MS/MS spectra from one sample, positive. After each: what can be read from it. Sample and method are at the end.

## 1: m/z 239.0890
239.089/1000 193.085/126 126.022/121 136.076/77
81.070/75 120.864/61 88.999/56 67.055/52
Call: Best ion formula, uncertain: C10H16NaO5+. This ion alone may not settle the call. RT 2.7 min.

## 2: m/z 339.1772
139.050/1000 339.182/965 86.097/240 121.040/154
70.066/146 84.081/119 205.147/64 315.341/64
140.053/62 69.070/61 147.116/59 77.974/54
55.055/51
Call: Small ions: 139.050 C6H7N2O2+, 86.097 C5H12N+, 84.081 C5H10N+, 69.070 C5H9+. Commonly read as 86.097 (leucine or isoleucine immonium), though other structures fit. Tentative formulas, best first: C14H23N6O4+ (63% of fragment height). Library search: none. RT 2.9 min.

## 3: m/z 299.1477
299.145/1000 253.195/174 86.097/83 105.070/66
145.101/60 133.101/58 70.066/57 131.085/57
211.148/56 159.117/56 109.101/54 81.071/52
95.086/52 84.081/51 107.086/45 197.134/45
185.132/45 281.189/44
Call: Small ions: 159.117 C12H15+, 145.101 C11H13+, 133.101 C10H13+, 131.085 C10H11+, 109.101 C8H13+, 107.086 C8H11+, 105.070 C8H9+, 95.086 C7H11+, 86.097 C5H12N+, 84.081 C5H10N+. Commonly read as 86.097 (leucine or isoleucine immonium), 84.081 (lysine or pipecolate immonium), though other structures fit. Formula: undetermined. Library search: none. RT 3.0 min.

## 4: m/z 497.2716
185.092/1000(C8H13N2O3+) 70.066/988(C4H8N+) 384.187/836(C16H26N5O6+) 101.071/732(C4H9N2O+)
157.097/721(C7H13N2O2+) 238.119/699(C11H16N3O3+) 256.129/649(C11H18N3O4+) 297.155/568(C13H21N4O4+)
273.155/420 86.097/302(C5H12N+) 84.045/281(C4H6NO+) 169.097/253(C8H13N2O2+)
141.102/230(C7H13N2O+) 200.103/221(C8H14N3O3+) 186.124/178(C8H16N3O2+) 469.275/151
497.272/147(precursor) 385.190/129
Call: Best ion formula, uncertain: C22H37N6O7+. This spectrum alone may not be enough to confirm it. (p = 0.57). RT 2.9 min.
Chance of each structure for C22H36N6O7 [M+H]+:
CCC(C)C(NC(=O)C1CCCN1C(=O)CN)C(=O)N1CCCC1C(=O)NC(CC(N)=O)C(=O)O 11%
CC(C)CC(NC(=O)C1CCCN1C(=O)CN)C(=O)N1CCCC1C(=O)NC(CC(N)=O)C(=O)O (in silico) 3%
none of these 86%

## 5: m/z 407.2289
86.097/1000(C5H12N+) 120.081/709(C8H10N+) 132.102/421(C6H14NO2+) 230.129/377(C13H16N3O+)
129.102/315(C6H13N2O+) 231.112/304 389.220/231(C20H29N4O4+ loss of H2O) 166.086/209(C9H12NO2+)
84.045/194(C4H6NO+) 83.061/165(C4H7N2+) 157.133/131(C8H17N2O+) 84.081/130(C5H10N+)
186.091/126(C12H12NO+) 72.081/120(C4H10N+) 70.066/115(C4H8N+) 276.135/90(C14H18N3O3+)
248.140/89(C13H18N3O2+) 258.124/80(C14H16N3O2+)
Call: Tentatively Gln-Leu-Phe, CC(C)CC(NC(=O)C(N)CCC(N)=O)C(=O)NC(Cc1ccccc1)C(=O)O or a related isomer (C20H30N4O5, [M+H]+). Class: Polypeptides. (p = 0.52). RT 2.9 min.
Chance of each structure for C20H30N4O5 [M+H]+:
Gln-Leu-Phe, CC(C)CC(NC(=O)C(N)CCC(N)=O)C(=O)NC(Cc1ccccc1)C(=O)O 21%
Gln-Ile-Phe, CCC(C)C(NC(=O)C(N)CCC(N)=O)C(=O)NC(Cc1ccccc1)C(=O)O 7%
none of these 72%

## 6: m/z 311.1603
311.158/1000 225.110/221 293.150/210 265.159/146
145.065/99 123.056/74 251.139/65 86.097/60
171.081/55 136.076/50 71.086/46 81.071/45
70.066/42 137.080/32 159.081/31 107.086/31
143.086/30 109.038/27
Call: Neutral losses: H2O to 293.150, C2H4O2 to 251.139. Small ions: 143.086 C11H11+, 136.076 C8H10NO+, 123.056 C6H7N2O+, 107.086 C8H11+, 86.097 C5H12N+, 81.071 C6H9+, 71.086 C5H11+. Commonly read as 136.076 (tyrosine immonium), 86.097 (leucine or isoleucine immonium), though other structures fit. Formula: undetermined. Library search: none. RT 2.8 min.

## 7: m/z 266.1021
120.081/1000(C8H10N+ phenylalanine immonium) 202.086/354(C12H12NO2+ loss of CH2O2 + H2O) 101.024/165(C4H5O3+ (piece *C(=O)CCC(=O)O)) 166.086/156(C9H12NO2+ (piece *NC(Cc1ccccc1)C(=O)O))
220.097/75(C12H14NO3+ loss of CH2O2) 248.092/64(C13H14NO4+ loss of H2O) 234.110/64 121.084/53
230.081/42(C13H12NO3+ loss of 2 H2O) 100.076/40(C5H10NO+) 131.049/36 247.132/35
184.075/34 86.097/31 248.136/28 149.060/27
103.055/24 107.050/23
Call: [M+H]+ of C13H15NO5, probably N-succinyl-phenylalanine, O=C(O)CCC(=O)NC(Cc1ccccc1)C(=O)O. Class: Carboxylic acids and derivatives. (p = 0.74). RT 2.7 min.
Chance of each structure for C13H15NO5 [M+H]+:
N-succinyl-phenylalanine, O=C(O)CCC(=O)NC(Cc1ccccc1)C(=O)O 74%
none of these 26%

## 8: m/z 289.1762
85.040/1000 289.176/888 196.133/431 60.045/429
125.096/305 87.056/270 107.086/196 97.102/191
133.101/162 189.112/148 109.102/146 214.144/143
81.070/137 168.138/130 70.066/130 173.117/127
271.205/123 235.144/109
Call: Neutral losses: C2H5NO2 to 214.144. Small ions: 168.138 C10H18NO+, 133.101 C10H13+, 125.096 C8H13O+, 109.102 C8H13+, 107.086 C8H11+, 97.102 C7H13+, 87.056 C3H7N2O+, 85.040 C3H5N2O+, 81.070 C6H9+. Formula: undetermined. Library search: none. RT 2.9 min.

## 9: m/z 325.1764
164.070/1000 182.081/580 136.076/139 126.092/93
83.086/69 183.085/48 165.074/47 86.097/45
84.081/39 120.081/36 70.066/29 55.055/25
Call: Small ions: 136.076 C8H10NO+, 126.092 C7H12NO+, 83.086 C6H11+. Tentative formulas, best first: C16H25N2O5+ (79% of fragment height). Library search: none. RT 2.8 min.

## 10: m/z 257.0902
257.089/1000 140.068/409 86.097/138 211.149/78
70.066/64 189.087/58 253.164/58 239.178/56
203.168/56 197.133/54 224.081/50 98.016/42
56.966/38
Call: Composition C12H14N2NaO3+; not identified further. This ion alone may not settle the call. RT 2.9 min.

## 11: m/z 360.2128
201.123/1000(C9H17N2O3+) 86.097/653(C5H12N+) 229.118/123(C10H17N2O4+) 72.081/121(C4H10N+)
141.102/119(C7H13N2O+) 132.102/94(C6H14NO2+) 70.066/93(C4H8N+) 156.102/79(C8H14NO2+)
129.103/73(C6H13N2O+) 84.081/69(C5H10N+) 234.149/65(C14H20NO2+) 183.112/64(C9H15N2O2+)
60.045/59(C2H6NO+) 88.040/58(C3H6NO2+) 120.081/51(C8H10N+) 186.124/47(C8H16N3O2+)
149.132/47(C11H17+) 138.091/41(C8H12NO+)
Call: Tentatively Leu-Asp-Ile, CCC(C)C(NC(=O)C(CC(=O)O)NC(=O)C(N)CC(C)C)C(=O)O or a related isomer (C16H29N3O6, [M+H]+). (p = 0.51). RT 2.8 min.
Chance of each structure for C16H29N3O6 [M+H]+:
Ile-Asp-Ile, CCC(C)C(N)C(=O)NC(CC(=O)O)C(=O)NC(C(=O)O)C(C)CC 11%
Leu-Asp-Leu, CC(C)CC(N)C(=O)NC(CC(=O)O)C(=O)NC(CC(C)C)C(=O)O 8%
Leu-Asp-Ile, CCC(C)C(NC(=O)C(CC(=O)O)NC(=O)C(N)CC(C)C)C(=O)O 7%
Ile-Asp-Leu, CCC(C)C(N)C(=O)NC(CC(=O)O)C(=O)NC(CC(C)C)C(=O)O 6%
none of these 68%

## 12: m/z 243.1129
187.123/1000(C12H15N2+ loss of C2O2) 215.119/673(C13H15N2O+ loss of CO) 86.097/392 166.073/292
160.112/276(C11H14N+ loss of C3HNO2) 133.065/270(C9H9O+) 149.060/226(C9H9O2+ loss of C5H6N2) 70.066/197(C4H8N+)
225.054/158 152.058/134(C7H8N2O2+•) 129.102/113 170.097/102(C12H12N+ loss of C2H3NO2)
126.092/95 123.044/87(C7H7O2+) 84.082/87(C5H10N+) 142.073/81
200.076/79 243.112/76(precursor)
Call: Best ion formula, uncertain: C14H15N2O2+. (p = 0.59). RT 2.8 min.
Chance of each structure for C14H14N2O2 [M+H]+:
O=C1NC(=Cc2ccccc2)C(=O)N2CCCC12 15%
none of these 85%

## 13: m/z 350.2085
86.097/1000(C5H12N+) 157.134/299(C8H17N2O+) 166.086/265(C9H12NO2+) 185.129/250(C9H17N2O2+)
120.081/201(C8H10N+) 237.123/100(C12H17N2O3+) 146.060/99(C9H8NO+) 70.066/89(C4H8N+)
314.176/78 191.118/70(C11H15N2O+) 84.081/66(C5H10N+) 147.116/57
72.081/57(C4H10N+) 105.070/56(C8H9+) 145.101/48(C11H13+) 332.187/48
95.086/39 93.070/37
Call: Likely Ile-Ala-Phe, CCC(C)C(N)C(=O)NC(C)C(=O)NC(Cc1ccccc1)C(=O)O or a close isomer (C18H27N3O4, [M+H]+). Class: Polypeptides. (p = 0.70). RT 2.9 min.
Chance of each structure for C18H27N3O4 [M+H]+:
Ile-Ala-Phe, CCC(C)C(N)C(=O)NC(C)C(=O)NC(Cc1ccccc1)C(=O)O 70%
Leu-Ala-Phe, CC(C)CC(N)C(=O)NC(C)C(=O)NC(Cc1ccccc1)C(=O)O 6%
none of these 24%

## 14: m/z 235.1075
235.108/1000(precursor) 217.097/735(C12H13N2O2+ loss of H2O) 191.081/622(C10H11N2O2+ loss of C2H4O) 147.092/176(C9H11N2+ loss of C3H4O3)
86.097/148 217.120/119 189.103/104(C11H13N2O+ loss of CH2O2) 120.081/99(C8H10N+)
175.111/99 171.117/96 179.106/92 189.128/90
70.066/74(C4H8N+) 207.115/72 135.081/64(C9H11O+) 194.096/61
119.086/60(C9H11+) 148.024/58
Call: C12H15N2O3+; most likely C12H14N2O3 as [M+H]+. No structure assigned. (p = 0.89). RT 2.9 min.
Chance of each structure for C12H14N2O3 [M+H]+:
4-(2-hydroxyethyl)-6,7-dimethyl-1H-quinoxaline-2,3-dione, Cc1cc2[nH]c(=O)c(=O)n(CCO)c2cc1C 55%
none of these 45%

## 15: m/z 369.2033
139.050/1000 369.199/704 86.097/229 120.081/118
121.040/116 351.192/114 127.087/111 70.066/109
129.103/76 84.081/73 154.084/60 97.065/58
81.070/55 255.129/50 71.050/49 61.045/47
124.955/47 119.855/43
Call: Small ions: 139.050 C6H7N2O2+, 129.103 C6H13N2O+, 127.087 C6H11N2O+, 120.081 C8H10N+, 97.065 C6H9O+, 86.097 C5H12N+, 84.081 C5H10N+, 81.070 C6H9+, 70.066 C4H8N+. Commonly read as 86.097 (leucine or isoleucine immonium), though other structures fit. Tentative formulas, best first: C19H25N6O2+ (71% of fragment height). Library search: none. RT 2.7 min.

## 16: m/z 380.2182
187.144/1000(C9H19N2O2+) 221.128/955(C12H17N2O2+) 120.081/502(C8H10N+) 86.097/393(C5H12N+)
101.071/326(C4H9N2O+) 215.139/201(C10H19N2O3+) 249.124/175(C13H17N2O3+) 74.061/162(C3H8NO+)
166.086/115(C9H12NO2+) 176.107/114(C11H14NO+) 84.045/102(C4H6NO+) 177.101/87
279.171/66(C15H23N2O3+) 142.123/59(C8H16NO+) 221.150/51(C9H21N2O4+) 222.133/51
143.117/50 70.066/45(C4H8N+)
Call: C19H30N3O5+; most likely C19H29N3O5 as [M+H]+. No structure assigned. Class: Polypeptides. (p = 1.00). RT 3.0 min.
Chance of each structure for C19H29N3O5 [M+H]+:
Thr-Phe-Ile, CCC(C)C(NC(=O)C(Cc1ccccc1)NC(=O)C(N)C(C)O)C(=O)O 16%
Thr-Phe-Leu, CC(C)CC(NC(=O)C(Cc1ccccc1)NC(=O)C(N)C(C)O)C(=O)O 5%
none of these 79%

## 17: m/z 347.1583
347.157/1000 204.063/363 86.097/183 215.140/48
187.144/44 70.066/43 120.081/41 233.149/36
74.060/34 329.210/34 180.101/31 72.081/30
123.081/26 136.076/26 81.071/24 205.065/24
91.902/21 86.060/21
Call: Small ions: 136.076 C8H10NO+, 123.081 C8H11O+, 120.081 C8H10N+, 86.097 C5H12N+, 86.060 C4H8NO+, 81.071 C6H9+, 74.060 C3H8NO+, 72.081 C4H10N+, 70.066 C4H8N+. Commonly read as 86.097 (leucine or isoleucine immonium), though other structures fit. Formula: undetermined. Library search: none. RT 2.9 min.

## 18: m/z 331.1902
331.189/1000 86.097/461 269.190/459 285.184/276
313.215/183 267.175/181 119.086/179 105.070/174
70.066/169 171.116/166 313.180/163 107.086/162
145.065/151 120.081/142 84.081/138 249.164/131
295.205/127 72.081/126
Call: Neutral losses: H2O to 313.180, CH2O2 + H2O to 267.175. Small ions: 120.081 C8H10N+, 119.086 C9H11+, 107.086 C8H11+, 105.070 C8H9+, 86.097 C5H12N+, 84.081 C5H10N+, 72.081 C4H10N+, 70.066 C4H8N+. Commonly read as 120.081 (phenylalanine immonium), 86.097 (leucine or isoleucine immonium), 84.081 (lysine or pipecolate immonium), though other structures fit. Formula: undetermined. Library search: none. RT 2.9 min.

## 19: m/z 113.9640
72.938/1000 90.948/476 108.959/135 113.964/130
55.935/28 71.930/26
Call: Likely iron adduct ion: FeC2H4NO+. (p = 0.97). RT 2.9 min.

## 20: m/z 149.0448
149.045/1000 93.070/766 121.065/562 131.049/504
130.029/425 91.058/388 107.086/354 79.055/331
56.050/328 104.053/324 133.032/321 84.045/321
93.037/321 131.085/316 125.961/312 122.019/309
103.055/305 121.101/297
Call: Small ions: 84.045 C4H6NO+, 79.055 C6H7+, 56.050 C3H6N+. Commonly read as 84.045 (glutamate or glutamine fragment), though other structures fit. Formula: undetermined. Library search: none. RT 2.9 min.

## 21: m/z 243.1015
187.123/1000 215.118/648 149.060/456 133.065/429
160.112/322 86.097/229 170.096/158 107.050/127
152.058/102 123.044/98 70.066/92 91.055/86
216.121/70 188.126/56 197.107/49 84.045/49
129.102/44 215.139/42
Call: Small ions: 123.044 C7H7O2+, 107.050 C7H7O+, 91.055 C7H7+, 86.097 C5H12N+. Commonly read as 86.097 (leucine or isoleucine immonium), though other structures fit. Formula: undetermined. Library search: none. RT 2.8 min.

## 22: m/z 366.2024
207.113/1000(C11H15N2O2+) 120.081/413(C8H10N+) 162.091/136(C10H12NO+) 235.107/115(C12H15N2O3+)
87.056/113(C3H7N2O+) 86.097/84(C5H12N+) 60.045/53(C2H6NO+) 208.115/47
144.081/39 132.102/33 279.169/29 70.066/29
Call: C18H28N3O5+; most likely C18H27N3O5 as [M+H]+. No structure assigned. Class: Polypeptides. (p = 1.00). RT 2.9 min.
Chance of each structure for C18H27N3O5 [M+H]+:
Ser-Phe-Leu, CC(C)CC(NC(=O)C(Cc1ccccc1)NC(=O)C(N)CO)C(=O)O 20%
Ser-Phe-Ile, CCC(C)C(NC(=O)C(Cc1ccccc1)NC(=O)C(N)CO)C(=O)O 14%
none of these 66%

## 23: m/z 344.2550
86.097/1000(C5H12N+) 185.165/576(C10H21N2O+) 72.081/376(C4H10N+) 213.159/180(C11H21N2O2+)
199.180/63(C11H23N2O+) 326.160/49 245.185/42 70.066/40
227.175/35 84.081/31 69.070/30 170.081/28
188.092/26 87.100/22
Call: Tentatively Val-Leu-Ile, CCC(C)C(NC(=O)C(CC(C)C)NC(=O)C(N)C(C)C)C(=O)O or a related isomer (C17H33N3O4, [M+H]+). Class: Polypeptides. (p = 0.52). RT 2.8 min.
Chance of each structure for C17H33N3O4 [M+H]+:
Val-Ile-Ile, CCC(C)C(NC(=O)C(NC(=O)C(N)C(C)C)C(C)CC)C(=O)O 6%
Val-Ile-Leu, CCC(C)C(NC(=O)C(N)C(C)C)C(=O)NC(CC(C)C)C(=O)O 4%
Val-Leu-Ile, CCC(C)C(NC(=O)C(CC(C)C)NC(=O)C(N)C(C)C)C(=O)O 3%
none of these 87%

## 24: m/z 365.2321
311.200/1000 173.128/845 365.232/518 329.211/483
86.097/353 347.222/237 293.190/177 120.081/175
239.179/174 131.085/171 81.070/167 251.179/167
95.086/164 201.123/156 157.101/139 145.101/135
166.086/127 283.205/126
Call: Neutral losses: H2O to 347.222, 2 H2O to 329.211, 3 H2O to 311.200. Small ions: 173.128 C8H17N2O2+, 157.101 C12H13+, 145.101 C11H13+, 131.085 C10H11+, 120.081 C8H10N+, 95.086 C7H11+, 86.097 C5H12N+, 81.070 C6H9+. Commonly read as 120.081 (phenylalanine immonium), 86.097 (leucine or isoleucine immonium), though other structures fit. Formula: undetermined. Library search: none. RT 3.0 min.

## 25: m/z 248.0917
202.086/1000(C12H12NO2+ loss of CH2O2) 120.081/366(C8H10N+) 131.049/140(C9H7O+) 184.076/125(C12H10NO+ loss of CH2O2 + H2O)
70.066/124(C4H8N+) 103.054/109(C8H7+) 174.092/101(C11H12NO+ loss of C2H2O3) 72.082/97
84.081/75(C5H10N+) 107.050/72(C7H7O+) 203.090/71 131.086/71(C10H11+)
230.081/67(C13H12NO3+ loss of H2O) 230.129/66 124.086/65 157.064/65
135.044/58(C8H7O2+) 91.055/58(C7H7+)
Call: Tentatively N-succinyl-phenylalanine, O=C(O)CCC(=O)NC(Cc1ccccc1)C(=O)O (C13H15NO5, [M+H-H2O]+). (p = 0.50). RT 2.8 min.
Chance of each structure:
N-succinyl-phenylalanine, O=C(O)CCC(=O)NC(Cc1ccccc1)C(=O)O as [M+H-H2O]+ 50%
2-(2,5-dioxopyrrolidin-1-yl)-3-phenylpropanoic acid, O=C(O)C(Cc1ccccc1)N1C(=O)CCC1=O as [M+H]+ 10%
none of these 40%

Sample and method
Organism: Rattus norvegicus
MS platform: Q Exactive
Method: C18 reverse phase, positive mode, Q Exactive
Extract: methanol-water methanol-water (1:1)
Material: feces
Treatment: prebiotic diet (GOS and polydextrose)
Latitude and longitude as deposited: 42.06 N, 87.67 W
Time: time point 2
Strain: Sprague Dawley
Title: ONR Primary - Stool and Plasma
Keywords: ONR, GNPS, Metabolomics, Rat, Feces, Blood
